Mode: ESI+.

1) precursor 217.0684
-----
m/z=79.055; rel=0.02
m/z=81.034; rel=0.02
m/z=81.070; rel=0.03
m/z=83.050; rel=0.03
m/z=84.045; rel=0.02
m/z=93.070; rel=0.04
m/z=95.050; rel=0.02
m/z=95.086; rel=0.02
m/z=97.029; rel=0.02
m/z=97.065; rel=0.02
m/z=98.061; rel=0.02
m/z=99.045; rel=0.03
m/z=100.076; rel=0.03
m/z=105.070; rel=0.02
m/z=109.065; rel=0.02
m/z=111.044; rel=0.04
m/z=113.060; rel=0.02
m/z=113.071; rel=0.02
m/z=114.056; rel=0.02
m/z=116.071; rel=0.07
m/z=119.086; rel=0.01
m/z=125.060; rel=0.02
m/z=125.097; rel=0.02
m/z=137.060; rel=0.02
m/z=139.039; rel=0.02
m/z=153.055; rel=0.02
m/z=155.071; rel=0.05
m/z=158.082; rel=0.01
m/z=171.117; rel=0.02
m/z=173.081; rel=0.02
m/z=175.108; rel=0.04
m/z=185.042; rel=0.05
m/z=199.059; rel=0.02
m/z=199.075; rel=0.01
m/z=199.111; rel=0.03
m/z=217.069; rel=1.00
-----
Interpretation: Best ion formula, uncertain: C7H14NaO6+. A better scan would help confirm this. Elutes at 0.8 min.

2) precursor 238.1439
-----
m/z=83.050; rel=0.02; annotation=C5H7O+
m/z=84.045; rel=0.02; annotation=C4H6NO+
m/z=85.029; rel=0.02; annotation=C4H5O2+
m/z=86.097; rel=0.02; annotation=C5H12N+
m/z=87.045; rel=0.03; annotation=C4H7O2+
m/z=87.998; rel=0.02
m/z=91.055; rel=0.03; annotation=C7H7+
m/z=95.050; rel=0.02; annotation=C6H7O+
m/z=97.029; rel=0.04; annotation=C5H5O2+
m/z=107.086; rel=0.10; annotation=C8H11+
m/z=111.044; rel=0.02; annotation=C6H7O2+
m/z=113.023; rel=0.02; annotation=C5H5O3+
m/z=114.055; rel=0.03; annotation=C5H8NO2+
m/z=125.024; rel=0.01; annotation=C6H5O3+
m/z=128.071; rel=0.02; annotation=C6H10NO2+
m/z=132.065; rel=0.06; annotation=C5H10NO3+
m/z=137.060; rel=0.06; annotation=C8H9O2+
m/z=138.056; rel=0.02; annotation=C7H8NO2+
m/z=147.064; rel=0.04
m/z=148.075; rel=0.01; annotation=C9H10NO+ (loss of C4H10O2)
m/z=152.071; rel=0.01; annotation=C8H10NO2+ (loss of C5H10O)
m/z=176.070; rel=0.01; annotation=C10H10NO2+ (loss of C3H10O)
m/z=176.107; rel=0.02; annotation=C11H14NO+ (loss of C2H6O2)
m/z=178.086; rel=0.03; annotation=C10H12NO2+ (loss of C3H8O)
m/z=179.070; rel=0.03; annotation=C10H11O3+ (loss of C3H9N)
m/z=185.045; rel=0.03
m/z=192.064; rel=0.02
m/z=192.101; rel=0.06
m/z=194.118; rel=0.02; annotation=C11H16NO2+ (loss of C2H4O)
m/z=202.087; rel=0.02
m/z=210.147; rel=0.01
m/z=220.062; rel=0.02
m/z=220.097; rel=0.10
m/z=220.114; rel=0.02
m/z=220.134; rel=0.03; annotation=C13H18NO2+ (loss of H2O)
m/z=238.144; rel=1.00; annotation=precursor
-----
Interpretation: Best ion formula, uncertain: C13H20NO3+. Elutes at 0.9 min.

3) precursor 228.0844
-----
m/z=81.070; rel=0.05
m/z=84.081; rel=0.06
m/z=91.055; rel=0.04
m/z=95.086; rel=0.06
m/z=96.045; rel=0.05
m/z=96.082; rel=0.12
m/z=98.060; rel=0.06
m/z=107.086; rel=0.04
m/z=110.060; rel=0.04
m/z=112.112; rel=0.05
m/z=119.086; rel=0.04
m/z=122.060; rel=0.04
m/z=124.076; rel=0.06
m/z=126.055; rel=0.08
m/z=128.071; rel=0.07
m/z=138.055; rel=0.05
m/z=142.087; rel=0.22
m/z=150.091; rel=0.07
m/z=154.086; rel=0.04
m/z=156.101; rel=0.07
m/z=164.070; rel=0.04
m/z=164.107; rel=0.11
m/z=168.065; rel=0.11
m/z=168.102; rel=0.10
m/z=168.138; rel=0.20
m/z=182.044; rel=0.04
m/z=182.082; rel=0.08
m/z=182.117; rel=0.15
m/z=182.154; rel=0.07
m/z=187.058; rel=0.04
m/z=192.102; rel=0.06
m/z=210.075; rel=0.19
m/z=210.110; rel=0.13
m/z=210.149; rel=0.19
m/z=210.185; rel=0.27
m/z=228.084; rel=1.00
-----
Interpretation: Composition C8H15NNaO5+; not identified further. A better scan would help confirm this. Elutes at 0.9 min.

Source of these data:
Source given for the study: environmental samples
MS platform: Q Exactive
Preparation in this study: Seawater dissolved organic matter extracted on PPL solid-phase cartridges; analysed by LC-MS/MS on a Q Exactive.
Sample metadata: extract: PPL solid phase extraction; material: seawater dissolved organic matter (PPL extract); setting: coastal survey (SMART)
Title: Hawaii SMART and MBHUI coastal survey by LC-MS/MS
Keywords: DOM, Hawaii, Non-targeted LC-MS/MS
